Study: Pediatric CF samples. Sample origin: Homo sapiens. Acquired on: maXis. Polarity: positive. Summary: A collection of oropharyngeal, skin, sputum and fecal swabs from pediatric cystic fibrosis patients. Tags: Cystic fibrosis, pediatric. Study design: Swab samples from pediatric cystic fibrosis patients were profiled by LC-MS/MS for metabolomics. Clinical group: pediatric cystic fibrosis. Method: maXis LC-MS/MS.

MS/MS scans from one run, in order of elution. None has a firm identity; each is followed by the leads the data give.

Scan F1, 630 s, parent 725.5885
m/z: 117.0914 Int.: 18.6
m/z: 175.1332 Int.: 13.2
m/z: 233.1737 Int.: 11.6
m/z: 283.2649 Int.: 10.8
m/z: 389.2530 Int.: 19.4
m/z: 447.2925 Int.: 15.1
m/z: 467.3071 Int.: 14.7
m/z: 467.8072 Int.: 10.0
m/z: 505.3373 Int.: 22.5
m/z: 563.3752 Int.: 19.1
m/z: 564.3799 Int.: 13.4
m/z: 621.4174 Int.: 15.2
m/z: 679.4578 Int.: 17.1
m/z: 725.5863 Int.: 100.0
Low-mass fragments fit 117.0914 C6H13O2+. Formula: undetermined. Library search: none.

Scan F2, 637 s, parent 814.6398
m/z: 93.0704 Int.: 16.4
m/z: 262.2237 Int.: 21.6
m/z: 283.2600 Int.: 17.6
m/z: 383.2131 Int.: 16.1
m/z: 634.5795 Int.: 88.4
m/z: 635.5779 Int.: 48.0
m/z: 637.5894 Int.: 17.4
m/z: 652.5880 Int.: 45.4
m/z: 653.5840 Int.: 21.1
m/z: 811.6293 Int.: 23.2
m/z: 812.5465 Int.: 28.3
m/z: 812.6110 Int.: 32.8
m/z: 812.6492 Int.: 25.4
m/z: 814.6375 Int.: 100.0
Ion formula probably C46H88NO10+. A better scan would help confirm this.

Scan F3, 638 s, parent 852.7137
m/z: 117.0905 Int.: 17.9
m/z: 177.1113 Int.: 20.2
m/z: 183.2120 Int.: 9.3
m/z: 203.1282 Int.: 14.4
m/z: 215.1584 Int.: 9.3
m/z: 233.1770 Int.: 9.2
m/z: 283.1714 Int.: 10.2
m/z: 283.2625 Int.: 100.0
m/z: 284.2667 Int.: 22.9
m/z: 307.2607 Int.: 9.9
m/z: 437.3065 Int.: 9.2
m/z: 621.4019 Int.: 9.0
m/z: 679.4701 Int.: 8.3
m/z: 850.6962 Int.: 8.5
Formula: undetermined. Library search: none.

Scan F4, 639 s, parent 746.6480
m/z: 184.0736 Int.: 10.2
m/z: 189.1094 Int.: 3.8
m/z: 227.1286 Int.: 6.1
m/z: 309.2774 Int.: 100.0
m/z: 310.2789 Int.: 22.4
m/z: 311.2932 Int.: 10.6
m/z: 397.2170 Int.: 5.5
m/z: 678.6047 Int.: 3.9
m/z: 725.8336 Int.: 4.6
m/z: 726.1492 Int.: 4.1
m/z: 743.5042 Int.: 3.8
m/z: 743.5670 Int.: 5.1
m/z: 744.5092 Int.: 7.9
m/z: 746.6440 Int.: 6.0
Ion formula probably C43H88NO8+. This ion alone may not settle the call.
Peaks:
- 746.6440 = precursor
- 311.2932 = C20H39O2+
- 309.2774 = C20H37O2+

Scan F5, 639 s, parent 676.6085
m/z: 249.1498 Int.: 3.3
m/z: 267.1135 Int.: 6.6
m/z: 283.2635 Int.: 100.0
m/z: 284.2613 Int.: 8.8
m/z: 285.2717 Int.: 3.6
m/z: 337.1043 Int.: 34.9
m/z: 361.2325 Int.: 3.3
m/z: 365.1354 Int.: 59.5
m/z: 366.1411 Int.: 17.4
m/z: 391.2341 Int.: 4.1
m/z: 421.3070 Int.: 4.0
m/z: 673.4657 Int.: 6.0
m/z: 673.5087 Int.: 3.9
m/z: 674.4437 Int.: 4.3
Likely CCCCCCCCCCCCCCCC(=O)OCCOCCOCCOCCOCCOCCCCCCCCCCCCC or a close isomer (C39H78O7, [M+NH4]+).

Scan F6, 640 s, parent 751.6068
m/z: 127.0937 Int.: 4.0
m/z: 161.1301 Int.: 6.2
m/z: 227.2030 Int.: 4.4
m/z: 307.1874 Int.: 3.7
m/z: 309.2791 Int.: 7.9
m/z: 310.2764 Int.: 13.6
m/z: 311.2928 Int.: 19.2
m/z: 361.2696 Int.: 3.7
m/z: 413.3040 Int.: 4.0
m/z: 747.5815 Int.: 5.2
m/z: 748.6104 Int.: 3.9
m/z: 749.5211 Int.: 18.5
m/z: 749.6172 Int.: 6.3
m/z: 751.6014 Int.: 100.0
Formula: undetermined. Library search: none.

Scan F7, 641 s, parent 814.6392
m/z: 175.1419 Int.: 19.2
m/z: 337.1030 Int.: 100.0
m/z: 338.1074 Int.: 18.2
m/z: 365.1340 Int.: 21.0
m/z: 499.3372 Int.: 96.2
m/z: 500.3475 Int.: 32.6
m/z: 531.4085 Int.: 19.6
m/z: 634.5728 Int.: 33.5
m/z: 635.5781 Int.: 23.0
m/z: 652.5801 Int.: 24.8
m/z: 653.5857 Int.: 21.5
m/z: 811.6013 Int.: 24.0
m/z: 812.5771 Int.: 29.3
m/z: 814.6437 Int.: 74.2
Ion formula probably C46H88NO10+. A better scan would help confirm this.

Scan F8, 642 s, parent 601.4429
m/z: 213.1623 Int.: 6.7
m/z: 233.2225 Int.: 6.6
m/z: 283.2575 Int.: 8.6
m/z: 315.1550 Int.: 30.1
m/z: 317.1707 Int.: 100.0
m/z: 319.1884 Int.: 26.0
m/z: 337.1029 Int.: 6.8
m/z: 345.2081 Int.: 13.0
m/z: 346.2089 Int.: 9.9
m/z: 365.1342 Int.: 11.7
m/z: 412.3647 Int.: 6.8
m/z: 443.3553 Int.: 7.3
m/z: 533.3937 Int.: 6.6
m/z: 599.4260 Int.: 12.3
Ion formula probably C37H61O6+. A better scan would help confirm this. Much of the strong signal is not assigned to this ion.

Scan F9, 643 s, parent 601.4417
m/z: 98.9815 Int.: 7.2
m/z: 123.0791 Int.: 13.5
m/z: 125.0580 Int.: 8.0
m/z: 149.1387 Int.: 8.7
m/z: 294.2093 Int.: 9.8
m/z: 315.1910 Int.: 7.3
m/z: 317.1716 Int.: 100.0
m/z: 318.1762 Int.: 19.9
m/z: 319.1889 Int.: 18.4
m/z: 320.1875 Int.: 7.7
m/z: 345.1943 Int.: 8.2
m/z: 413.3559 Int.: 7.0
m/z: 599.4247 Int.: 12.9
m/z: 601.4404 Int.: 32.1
Ion formula probably C37H61O6+. A better scan would help confirm this.

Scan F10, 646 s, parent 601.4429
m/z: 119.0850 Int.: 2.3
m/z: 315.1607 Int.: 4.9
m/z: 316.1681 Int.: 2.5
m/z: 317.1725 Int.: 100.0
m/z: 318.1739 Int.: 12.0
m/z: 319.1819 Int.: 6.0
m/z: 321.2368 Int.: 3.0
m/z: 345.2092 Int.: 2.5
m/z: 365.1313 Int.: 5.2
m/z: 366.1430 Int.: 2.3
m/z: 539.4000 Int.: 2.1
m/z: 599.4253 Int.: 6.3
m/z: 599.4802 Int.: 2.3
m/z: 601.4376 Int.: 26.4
Ion formula probably C37H61O6+. A better scan would help confirm this.
Peaks:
- 601.4376 = precursor
- 317.1725 = C19H25O4+

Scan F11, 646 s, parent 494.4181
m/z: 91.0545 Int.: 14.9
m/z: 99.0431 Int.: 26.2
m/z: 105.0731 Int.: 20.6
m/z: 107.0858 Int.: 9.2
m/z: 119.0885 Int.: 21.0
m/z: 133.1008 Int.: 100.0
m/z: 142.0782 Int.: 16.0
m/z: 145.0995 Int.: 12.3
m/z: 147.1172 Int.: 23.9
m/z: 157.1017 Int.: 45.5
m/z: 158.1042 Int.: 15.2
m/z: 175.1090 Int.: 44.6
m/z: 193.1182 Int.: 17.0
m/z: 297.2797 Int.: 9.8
Ion C30H56NO4+, likely [M+NH4]+ of C30H52O4; structure open. A better scan would help confirm this.
Peaks:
- 157.1017 = C12H13+
- 147.1172 = C11H15+
- 142.0782 = C11H10+•
- 133.1008 = C10H13+
- 107.0858 = C8H11+
- 99.0431 = C5H7O2+
- 91.0545 = C7H7+

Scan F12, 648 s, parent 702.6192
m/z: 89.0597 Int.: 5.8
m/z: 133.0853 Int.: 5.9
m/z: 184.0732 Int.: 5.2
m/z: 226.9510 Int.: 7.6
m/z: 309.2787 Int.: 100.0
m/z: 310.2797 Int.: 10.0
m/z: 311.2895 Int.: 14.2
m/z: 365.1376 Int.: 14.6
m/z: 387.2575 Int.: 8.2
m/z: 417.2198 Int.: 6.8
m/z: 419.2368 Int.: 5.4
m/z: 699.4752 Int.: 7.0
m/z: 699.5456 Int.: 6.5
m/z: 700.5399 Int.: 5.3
Low-mass fragments fit 89.0597 C4H9O2+. Ranked ion formulas (unconfirmed): C41H84NO7+ (score 0.08, explains 43%). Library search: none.

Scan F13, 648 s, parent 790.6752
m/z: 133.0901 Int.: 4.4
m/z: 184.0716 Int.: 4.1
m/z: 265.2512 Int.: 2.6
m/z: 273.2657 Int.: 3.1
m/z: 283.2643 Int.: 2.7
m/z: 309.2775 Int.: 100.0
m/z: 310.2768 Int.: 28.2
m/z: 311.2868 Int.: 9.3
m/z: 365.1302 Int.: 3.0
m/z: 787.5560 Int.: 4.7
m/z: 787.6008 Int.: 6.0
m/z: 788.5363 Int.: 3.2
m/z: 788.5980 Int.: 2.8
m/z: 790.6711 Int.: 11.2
Ion formula probably C45H92NO9+.
Peaks:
- 790.6711 = precursor
- 309.2775 = C20H37O2+
Structure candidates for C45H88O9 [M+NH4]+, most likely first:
- CCCCCCCCC=CCCCCCCCC(=O)OCCOCCOCCOCCOCCOCCOCCOCCCCCCCCCCCCC (in silico) (0.13)
- other (0.87)

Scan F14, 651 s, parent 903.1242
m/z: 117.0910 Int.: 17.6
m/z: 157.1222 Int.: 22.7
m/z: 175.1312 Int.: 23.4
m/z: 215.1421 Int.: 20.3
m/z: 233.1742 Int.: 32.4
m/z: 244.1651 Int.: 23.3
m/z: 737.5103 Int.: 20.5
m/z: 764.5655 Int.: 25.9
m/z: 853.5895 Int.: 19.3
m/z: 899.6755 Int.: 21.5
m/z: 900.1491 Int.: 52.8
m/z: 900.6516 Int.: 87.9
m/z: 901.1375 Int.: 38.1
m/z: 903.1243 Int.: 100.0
Low-mass fragments fit 157.1222 C9H17O2+, 117.0910 C6H13O2+. Formula: undetermined. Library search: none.

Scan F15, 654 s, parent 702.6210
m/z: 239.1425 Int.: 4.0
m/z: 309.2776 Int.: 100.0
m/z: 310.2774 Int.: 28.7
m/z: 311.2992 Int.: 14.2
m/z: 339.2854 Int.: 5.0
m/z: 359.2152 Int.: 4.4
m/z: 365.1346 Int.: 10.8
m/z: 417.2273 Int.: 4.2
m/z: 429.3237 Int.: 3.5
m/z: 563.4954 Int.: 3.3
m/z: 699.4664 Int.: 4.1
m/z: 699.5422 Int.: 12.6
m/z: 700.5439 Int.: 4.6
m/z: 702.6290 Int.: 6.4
Ion formula probably C41H84NO7+. This ion alone may not settle the call.
Peaks:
- 702.6290 = precursor
- 309.2776 = C20H37O2+

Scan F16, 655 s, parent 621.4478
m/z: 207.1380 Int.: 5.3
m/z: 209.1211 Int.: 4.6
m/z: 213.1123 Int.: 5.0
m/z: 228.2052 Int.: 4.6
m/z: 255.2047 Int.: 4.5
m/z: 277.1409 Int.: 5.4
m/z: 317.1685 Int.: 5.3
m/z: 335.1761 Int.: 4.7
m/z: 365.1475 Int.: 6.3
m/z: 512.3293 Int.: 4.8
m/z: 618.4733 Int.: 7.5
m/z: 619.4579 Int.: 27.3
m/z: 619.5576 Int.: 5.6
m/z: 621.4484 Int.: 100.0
Ion formula probably C38H62NaO5+. This ion alone may not settle the call.

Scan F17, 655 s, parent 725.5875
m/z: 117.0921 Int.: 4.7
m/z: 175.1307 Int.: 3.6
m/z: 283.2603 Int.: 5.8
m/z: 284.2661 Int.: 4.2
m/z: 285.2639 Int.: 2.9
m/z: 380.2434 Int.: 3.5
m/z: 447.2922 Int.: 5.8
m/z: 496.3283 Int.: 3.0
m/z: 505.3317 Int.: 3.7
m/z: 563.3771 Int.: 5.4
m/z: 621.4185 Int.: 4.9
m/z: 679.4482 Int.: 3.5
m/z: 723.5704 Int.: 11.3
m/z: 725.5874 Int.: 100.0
Ion formula probably C41H82NaO8+. This ion alone may not settle the call.

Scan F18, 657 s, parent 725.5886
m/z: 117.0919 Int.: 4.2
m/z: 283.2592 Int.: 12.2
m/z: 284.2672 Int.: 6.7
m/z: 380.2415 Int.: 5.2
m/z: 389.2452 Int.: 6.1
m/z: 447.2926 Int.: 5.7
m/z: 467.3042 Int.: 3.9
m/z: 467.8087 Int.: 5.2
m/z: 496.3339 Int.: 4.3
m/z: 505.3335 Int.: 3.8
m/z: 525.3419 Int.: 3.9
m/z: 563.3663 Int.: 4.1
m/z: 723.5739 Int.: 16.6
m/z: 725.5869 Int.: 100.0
Ion formula probably C41H82NaO8+. This ion alone may not settle the call.

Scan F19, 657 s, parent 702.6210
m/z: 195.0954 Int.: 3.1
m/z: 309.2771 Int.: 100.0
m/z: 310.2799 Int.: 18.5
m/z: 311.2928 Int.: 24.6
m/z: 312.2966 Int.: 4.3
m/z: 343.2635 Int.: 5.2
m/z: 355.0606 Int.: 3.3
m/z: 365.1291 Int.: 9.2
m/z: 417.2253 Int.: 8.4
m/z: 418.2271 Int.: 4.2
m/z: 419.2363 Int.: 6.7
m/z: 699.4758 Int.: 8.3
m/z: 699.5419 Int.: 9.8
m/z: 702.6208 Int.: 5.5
Ion formula probably C41H84NO7+.
Peaks:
- 702.6208 = precursor
- 343.2635 = C23H35O2+
- 311.2928 = C20H39O2+
- 309.2771 = C20H37O2+

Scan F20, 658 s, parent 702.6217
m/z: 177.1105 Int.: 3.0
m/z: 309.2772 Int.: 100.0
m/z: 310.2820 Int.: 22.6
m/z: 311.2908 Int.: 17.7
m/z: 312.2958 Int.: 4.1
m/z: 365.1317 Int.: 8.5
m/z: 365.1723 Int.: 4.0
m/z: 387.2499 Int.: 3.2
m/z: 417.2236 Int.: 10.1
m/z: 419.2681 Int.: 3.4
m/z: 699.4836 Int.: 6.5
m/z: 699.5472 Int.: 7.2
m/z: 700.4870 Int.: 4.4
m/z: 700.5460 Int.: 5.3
Ion formula probably C41H84NO7+.
Peaks:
- 309.2772 = C20H37O2+

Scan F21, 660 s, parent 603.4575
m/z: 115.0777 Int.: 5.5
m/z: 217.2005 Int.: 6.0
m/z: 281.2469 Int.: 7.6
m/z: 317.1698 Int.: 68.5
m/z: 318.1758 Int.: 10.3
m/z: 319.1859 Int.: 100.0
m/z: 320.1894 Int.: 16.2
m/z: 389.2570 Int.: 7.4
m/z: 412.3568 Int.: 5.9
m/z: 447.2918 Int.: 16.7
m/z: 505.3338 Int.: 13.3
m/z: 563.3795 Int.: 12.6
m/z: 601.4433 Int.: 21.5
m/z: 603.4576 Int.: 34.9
Ion formula probably C35H64NaO6+.
Peaks:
- 603.4576 = precursor
- 319.1859 = C17H28NaO4+
- 317.1698 = C17H26NaO4+
- 281.2469 = C18H33O2+
Structure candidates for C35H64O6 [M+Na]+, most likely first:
- Giganin, CCCCCCCCCCCCCCC(O)C(O)CCC=CCCC(O)CCCCCC(O)CC1=CC(C)OC1=O (0.10)
- Murisolin, CCCCCCCCCCCCC(O)C1CCC(C(O)CCCCCCCCCCC(O)CC2=CC(C)OC2=O)O1 (0.05)
- CCCCCCCCCCCCCCC(O)C1CC(O)C(CCCCCCCCCC(O)CC2=CC(C)OC2=O)O1 (0.04)
- Corossoline, CCCCCCCCCCCCC(O)C1CCC(C(O)CCCCC(O)CCCCCCCC2=CC(C)OC2=O)O1 (0.04)
- Longifolicin, CCCCCCCCCCCCCCC(O)C1CCC(C(O)CCC(O)CCCCCCCC2=CC(C)OC2=O)O1 (0.03)
- other (0.74)

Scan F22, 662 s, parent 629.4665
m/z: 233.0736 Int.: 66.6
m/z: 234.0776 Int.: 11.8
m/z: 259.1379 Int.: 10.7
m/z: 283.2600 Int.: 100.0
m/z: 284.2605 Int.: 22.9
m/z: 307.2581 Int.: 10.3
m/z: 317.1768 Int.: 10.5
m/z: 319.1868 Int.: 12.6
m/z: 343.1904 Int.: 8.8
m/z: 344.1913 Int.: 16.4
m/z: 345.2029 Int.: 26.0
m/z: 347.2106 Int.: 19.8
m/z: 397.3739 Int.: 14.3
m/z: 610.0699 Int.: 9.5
Formula: undetermined. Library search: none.

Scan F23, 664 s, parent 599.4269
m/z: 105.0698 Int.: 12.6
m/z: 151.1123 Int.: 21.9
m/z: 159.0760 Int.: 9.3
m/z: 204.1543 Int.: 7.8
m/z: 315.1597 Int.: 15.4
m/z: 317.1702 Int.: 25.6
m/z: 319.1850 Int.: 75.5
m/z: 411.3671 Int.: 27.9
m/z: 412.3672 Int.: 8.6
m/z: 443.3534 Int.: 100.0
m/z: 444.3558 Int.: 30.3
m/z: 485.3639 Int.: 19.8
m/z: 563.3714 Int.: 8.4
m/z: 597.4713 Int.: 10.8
Low-mass fragments fit 159.0760 C6H11N2O3+, 105.0698 C8H9+. Formula: undetermined. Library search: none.

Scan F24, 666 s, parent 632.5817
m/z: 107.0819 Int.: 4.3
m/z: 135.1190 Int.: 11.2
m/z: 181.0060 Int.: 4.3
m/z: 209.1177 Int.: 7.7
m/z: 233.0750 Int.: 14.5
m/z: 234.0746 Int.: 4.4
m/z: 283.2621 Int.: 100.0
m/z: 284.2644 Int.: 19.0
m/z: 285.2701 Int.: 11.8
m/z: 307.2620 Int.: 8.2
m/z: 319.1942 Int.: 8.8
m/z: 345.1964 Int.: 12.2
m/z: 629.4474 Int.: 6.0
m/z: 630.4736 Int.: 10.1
Ion C37H78NO6+, likely [M+NH4]+ of C37H74O6; structure open. A better scan would help confirm this.
Peaks:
- 307.2620 = C20H35O2+
- 283.2621 = C18H35O2+
- 209.1177 = C12H17O3+
Structure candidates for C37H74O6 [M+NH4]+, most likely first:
- CCCCCCCCCCCCCCCC(=O)OCCOCCOCCOCCOCCCCCCCCCCCCC (0.45)
- other (0.55)

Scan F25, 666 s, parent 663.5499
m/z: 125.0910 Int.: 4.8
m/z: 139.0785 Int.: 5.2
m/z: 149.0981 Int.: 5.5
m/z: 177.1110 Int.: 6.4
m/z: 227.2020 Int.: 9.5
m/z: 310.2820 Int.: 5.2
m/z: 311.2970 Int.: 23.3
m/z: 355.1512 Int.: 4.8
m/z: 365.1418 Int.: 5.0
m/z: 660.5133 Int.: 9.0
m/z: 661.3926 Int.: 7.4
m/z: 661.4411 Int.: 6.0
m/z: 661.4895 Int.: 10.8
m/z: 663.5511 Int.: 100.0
Ion formula probably C41H75O6+. A better scan would help confirm this.

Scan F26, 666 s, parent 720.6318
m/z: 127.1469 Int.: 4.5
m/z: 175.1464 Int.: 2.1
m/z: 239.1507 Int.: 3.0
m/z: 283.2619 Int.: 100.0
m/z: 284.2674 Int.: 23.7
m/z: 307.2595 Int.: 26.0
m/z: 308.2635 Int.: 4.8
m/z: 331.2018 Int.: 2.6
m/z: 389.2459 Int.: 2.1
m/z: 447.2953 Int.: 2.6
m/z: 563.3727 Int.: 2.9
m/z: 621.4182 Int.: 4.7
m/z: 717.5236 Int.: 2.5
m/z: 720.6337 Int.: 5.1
[M+NH4]+ of C41H82O8; a weak lead is CCCCCCCCCCCCCCCC(=O)OCCOCCOCCOCCOCCOCCOCCCCCCCCCCCCC or something close to it.
Peaks:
- 720.6337 = precursor
- 283.2619 = C18H35O2+
- 127.1469 = C9H19+
Structure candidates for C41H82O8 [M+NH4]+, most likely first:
- CCCCCCCCCCCCCCCC(=O)OCCOCCOCCOCCOCCOCCOCCCCCCCCCCCCC (0.61)
- other (0.39)

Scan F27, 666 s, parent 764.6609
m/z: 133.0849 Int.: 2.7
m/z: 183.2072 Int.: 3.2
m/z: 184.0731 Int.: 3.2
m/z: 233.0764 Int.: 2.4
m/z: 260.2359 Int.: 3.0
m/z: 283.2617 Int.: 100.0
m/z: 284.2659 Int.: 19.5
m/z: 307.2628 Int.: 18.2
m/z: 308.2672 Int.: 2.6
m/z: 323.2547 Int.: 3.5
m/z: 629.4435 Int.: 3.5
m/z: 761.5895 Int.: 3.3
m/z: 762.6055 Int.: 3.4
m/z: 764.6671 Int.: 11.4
Ion formula probably C43H90NO9+.
Peaks:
- 764.6671 = precursor
- 307.2628 = C20H35O2+
- 283.2617 = C18H35O2+
Structure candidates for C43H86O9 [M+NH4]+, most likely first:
- CCCCCCCCCCCCCCCC(=O)OCCOCCOCCOCCOCCOCCOCCOCCCCCCCCCCCCC (0.48)
- other (0.52)

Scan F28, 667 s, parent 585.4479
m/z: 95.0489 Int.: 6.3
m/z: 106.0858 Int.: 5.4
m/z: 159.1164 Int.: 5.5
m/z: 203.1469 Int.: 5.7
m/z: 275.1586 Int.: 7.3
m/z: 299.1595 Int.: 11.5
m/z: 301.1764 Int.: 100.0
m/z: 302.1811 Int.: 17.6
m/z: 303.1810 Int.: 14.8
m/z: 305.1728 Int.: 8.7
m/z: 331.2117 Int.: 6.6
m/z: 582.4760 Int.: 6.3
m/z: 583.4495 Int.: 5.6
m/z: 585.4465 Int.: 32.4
Low-mass fragments fit 159.1164 C12H15+, 106.0858 C4H12NO2+, 95.0489 C6H7O+. Formula: undetermined. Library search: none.

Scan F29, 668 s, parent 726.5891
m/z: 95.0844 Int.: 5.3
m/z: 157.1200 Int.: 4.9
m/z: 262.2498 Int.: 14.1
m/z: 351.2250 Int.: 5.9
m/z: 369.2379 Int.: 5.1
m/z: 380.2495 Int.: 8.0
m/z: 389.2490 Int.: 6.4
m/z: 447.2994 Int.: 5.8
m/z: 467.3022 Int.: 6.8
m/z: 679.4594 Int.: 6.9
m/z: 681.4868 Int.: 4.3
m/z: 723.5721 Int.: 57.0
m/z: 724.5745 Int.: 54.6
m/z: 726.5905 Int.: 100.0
Ion formula probably C42H80NO8+. A better scan would help confirm this.
